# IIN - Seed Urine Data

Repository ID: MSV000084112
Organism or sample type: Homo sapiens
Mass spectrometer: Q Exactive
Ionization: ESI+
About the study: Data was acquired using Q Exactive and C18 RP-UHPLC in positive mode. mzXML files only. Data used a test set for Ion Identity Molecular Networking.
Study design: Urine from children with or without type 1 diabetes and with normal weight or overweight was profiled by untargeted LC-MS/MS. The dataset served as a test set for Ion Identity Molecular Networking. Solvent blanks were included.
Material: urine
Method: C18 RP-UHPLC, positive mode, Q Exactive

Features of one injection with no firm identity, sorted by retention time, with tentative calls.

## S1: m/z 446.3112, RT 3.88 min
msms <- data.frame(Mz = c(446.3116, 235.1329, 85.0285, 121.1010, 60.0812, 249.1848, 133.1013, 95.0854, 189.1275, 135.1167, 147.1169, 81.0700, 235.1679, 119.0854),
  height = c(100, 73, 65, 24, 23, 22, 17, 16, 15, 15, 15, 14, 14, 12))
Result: Small ions: 147.1169 C11H15+, 135.1167 C10H15+, 133.1013 C10H13+, 121.1010 C9H13+, 119.0854 C9H11+, 95.0854 C7H11+, 85.0285 C4H5O2+, 81.0700 C6H9+, 60.0812 C3H10N+. Possible markers: 85.0285 (the acylcarnitine marker).

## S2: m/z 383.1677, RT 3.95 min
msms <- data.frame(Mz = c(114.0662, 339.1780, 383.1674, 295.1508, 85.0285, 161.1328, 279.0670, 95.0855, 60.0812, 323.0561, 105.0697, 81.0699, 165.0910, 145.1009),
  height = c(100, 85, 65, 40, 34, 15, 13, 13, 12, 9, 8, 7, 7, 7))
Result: C17H28NaO8+; most likely C17H28O8 as [M+Na]+. No structure assigned. This ion alone may not settle the call.
Annotated peaks: 81.0699 = C6H9+; 85.0285 = C4H5O2+; 95.0855 = C7H11+; 105.0697 = C8H9+; 145.1009 = C11H13+; 161.1328 = C12H17+; 165.0910 = C10H13O2+; 295.1508 = C14H24NaO5+ (loss of C3H4O3); 339.1780 = C16H28NaO6+ (loss of CO2); 383.1674 = C17H28NaO8+ precursor

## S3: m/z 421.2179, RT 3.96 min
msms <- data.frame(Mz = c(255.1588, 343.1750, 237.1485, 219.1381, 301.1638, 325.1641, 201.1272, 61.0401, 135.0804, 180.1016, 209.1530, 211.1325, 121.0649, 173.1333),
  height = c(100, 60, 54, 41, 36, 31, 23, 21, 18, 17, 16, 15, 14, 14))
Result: Formula candidates: C18H33N2O9+, score 0.68. Under C18H33N2O9+: main product ions: 343.1750 C17H27O7+, 325.1641 C17H25O6+, 301.1638 C15H25O6+, 255.1588 C14H23O4+, 237.1485 C14H21O3+, 219.1381 C14H19O2+, 211.1325 C12H19O3+, 209.1530 C13H21O2+, 201.1272 C14H17O+, 180.1016 C10H14NO2+, 173.1333 C13H17+, 135.0804 C9H11O+, 121.0649 C8H9O+.
